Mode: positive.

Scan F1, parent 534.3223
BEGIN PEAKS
86.097[484] (C5H12N+)
212.128[231] (C11H18NO3+)
230.139[395]
244.118[485]
263.139[565] (C14H19N2O3+)
277.190[341] (C16H25N2O2+)
324.190[191]
421.243[439]
450.296[213]
534.327[999] (C25H45N5NaO6+ precursor)
END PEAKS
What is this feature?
Ion C25H45N5NaO6+, likely [M+Na]+ of C25H45N5O6; structure open. A better scan would help confirm this. Confidence 0.85. Eluted at 3.0 min.

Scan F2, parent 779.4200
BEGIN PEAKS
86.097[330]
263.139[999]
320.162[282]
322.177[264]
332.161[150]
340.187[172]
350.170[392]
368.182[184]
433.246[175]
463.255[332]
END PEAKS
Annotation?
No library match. No confident formula. Fragments with one fitting formula: 86.097 C5H12N+. Eluted at 3.1 min.

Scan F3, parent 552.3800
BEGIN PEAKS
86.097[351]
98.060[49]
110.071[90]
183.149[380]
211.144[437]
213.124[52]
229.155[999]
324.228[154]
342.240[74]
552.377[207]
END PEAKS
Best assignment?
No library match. Ranked ion formulas (unconfirmed): C33H50N3O4+ 0.18. Fragments with one fitting formula: 86.097 C5H12N+. Eluted at 3.1 min.

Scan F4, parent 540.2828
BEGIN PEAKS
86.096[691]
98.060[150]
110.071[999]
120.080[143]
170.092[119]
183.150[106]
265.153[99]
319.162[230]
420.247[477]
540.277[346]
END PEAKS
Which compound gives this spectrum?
Best ion formula, uncertain: C26H40N3O9+. What was isolated is the M+2 isotope of that ion. Confidence 0.75. Eluted at 3.1 min.

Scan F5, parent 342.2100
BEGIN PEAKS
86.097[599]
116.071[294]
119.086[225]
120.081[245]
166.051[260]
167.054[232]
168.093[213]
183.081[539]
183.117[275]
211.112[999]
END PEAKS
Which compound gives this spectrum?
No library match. Ranked ion formulas (unconfirmed): C18H32NO3S+ 0.30. Fragments with one fitting formula: 120.081 C8H10N+, 119.086 C9H11+, 116.071 C5H10NO2+, 86.097 C5H12N+. Eluted at 3.2 min.

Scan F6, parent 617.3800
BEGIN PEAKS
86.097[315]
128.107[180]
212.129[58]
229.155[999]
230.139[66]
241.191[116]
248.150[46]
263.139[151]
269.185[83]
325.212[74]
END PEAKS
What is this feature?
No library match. Ranked ion formulas (unconfirmed): C34H53N2O8+ 0.18. Fragments with one fitting formula: 86.097 C5H12N+. Eluted at 3.3 min.

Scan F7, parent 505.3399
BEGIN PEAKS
86.096[999] (C5H12N+)
120.081[456] (C8H10N+)
199.180[341] (C11H23N2O+)
227.176[247] (C12H23N2O2+)
233.165[134] (C14H21N2O+)
245.185[36]
261.160[83] (C15H21N2O2+)
263.139[29]
279.170[270] (C15H23N2O3+)
340.261[27]
END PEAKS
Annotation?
Tentatively CC(C)CC(N)C(=O)NC(CC(C)C)C(=O)NC(CC(C)C)C(=O)NC(Cc1ccccc1)C(=O)O or a related isomer (C27H44N4O5, [M+H]+). Likely class: Polypeptides. Confidence 0.52. Eluted at 3.3 min.
Chance of each structure for C27H44N4O5 [M+H]+: CC(C)CC(N)C(=O)NC(CC(C)C)C(=O)NC(CC(C)C)C(=O)NC(Cc1ccccc1)C(=O)O (0.16) | CCC(C)C(N)C(=O)NC(C(=O)NC(C(=O)NC(Cc1ccccc1)C(=O)O)C(C)CC)C(C)CC (0.06) | not listed (0.78)

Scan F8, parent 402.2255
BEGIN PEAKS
86.096[36] (C5H12N+)
233.839[26]
254.274[27]
271.131[164] (C15H20NaO3+)
289.141[54] (C15H22NaO4+)
309.209[26]
366.208[34]
384.214[366] (C21H31NNaO4+)
388.702[22]
402.225[999] (C21H33NNaO5+ precursor)
END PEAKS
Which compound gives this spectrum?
Best ion formula, uncertain: C21H33NNaO5+. Confidence 0.69. Eluted at 3.5 min.

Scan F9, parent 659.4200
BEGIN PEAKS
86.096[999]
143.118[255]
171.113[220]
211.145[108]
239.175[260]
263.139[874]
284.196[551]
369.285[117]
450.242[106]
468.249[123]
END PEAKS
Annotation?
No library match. No confident formula. Fragments with one fitting formula: 86.096 C5H12N+. Eluted at 3.5 min.

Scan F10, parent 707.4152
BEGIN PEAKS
86.096[321] (C5H12N+)
120.081[999] (C8H10N+)
157.134[496] (C8H17N2O+)
185.129[463] (C9H17N2O2+)
233.165[78] (C14H21N2O+)
261.160[71] (C15H21N2O2+)
263.139[655] (C14H19N2O3+)
287.174[231]
332.197[640] (C18H26N3O3+)
600.602[65]
END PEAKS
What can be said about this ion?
Best ion formula, uncertain: C35H59N6O7S+. Confidence 0.59. Eluted at 3.6 min.

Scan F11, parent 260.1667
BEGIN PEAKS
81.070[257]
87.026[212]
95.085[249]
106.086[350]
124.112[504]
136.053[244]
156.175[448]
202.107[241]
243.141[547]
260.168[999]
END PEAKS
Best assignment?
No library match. Ranked ion formulas (unconfirmed): C13H26NO2S+ 0.77. If right, neutral C13H25NO2S, [M+H]+. Under C13H26NO2S+: peaks explained: 243.141 C13H23O2S+, 156.175 C10H22N+, 124.112 C8H14N+, 106.086 C4H12NO2+, 95.085 C7H11+, 87.026 C4H7S+, 81.070 C6H9+. Losses from the precursor: NH3 to 243.141. Eluted at 4.1 min.

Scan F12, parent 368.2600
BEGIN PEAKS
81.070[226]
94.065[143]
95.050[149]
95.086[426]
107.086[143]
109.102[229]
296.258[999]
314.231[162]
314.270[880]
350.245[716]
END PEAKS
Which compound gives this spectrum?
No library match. No confident formula. Fragments with one fitting formula: 109.102 C8H13+, 107.086 C8H11+, 95.086 C7H11+, 95.050 C6H7O+, 94.065 C6H8N+, 81.070 C6H9+. Eluted at 4.2 min.

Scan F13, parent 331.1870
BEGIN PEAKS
81.070[999] (C6H9+)
85.888[395]
93.070[521] (C7H9+)
149.133[705] (C11H17+)
159.118[580] (C12H15+)
222.834[470]
282.790[442]
296.340[511]
END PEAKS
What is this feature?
Best ion formula, uncertain: C18H28NaO4+. A better scan would help confirm this. Confidence 0.75. Eluted at 4.2 min.

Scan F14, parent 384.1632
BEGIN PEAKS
79.046[50]
81.070[83] (C6H9+)
123.116[81] (C9H15+)
183.027[565] (C6H8NaO5+)
215.053[999] (C7H12NaO6+)
224.901[69]
305.135[335] (C15H22NaO5+)
337.163[694]
350.810[62]
384.162[629] (C16H27NNaO8+ precursor)
END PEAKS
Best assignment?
Ion C16H27NNaO8+, likely [M+Na]+ of C16H27NO8; structure open. Confidence 0.72. Eluted at 4.3 min.

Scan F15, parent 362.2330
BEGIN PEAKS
81.070[102] (C6H9+)
109.101[110] (C8H13+)
155.107[71] (C9H15O2+)
155.143[172] (C10H19O+)
173.117[279] (C9H17O3+)
185.132[83] (C14H17+)
189.112[62] (C9H17O4+)
213.127[999] (C15H17O+)
231.138[771] (C15H19O2+)
277.216[68] (C18H29O2+)
END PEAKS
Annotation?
Best ion formula, uncertain: C21H32NO4+. Confidence 0.51. Eluted at 4.4 min.

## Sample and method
Organism: Zea mays
MS platform: Q-Exactive
Preparation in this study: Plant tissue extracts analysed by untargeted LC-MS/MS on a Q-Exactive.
Sample: material: seed; time: time point T1; treatment: uninoculated control
Data set: Corn Time Laps II
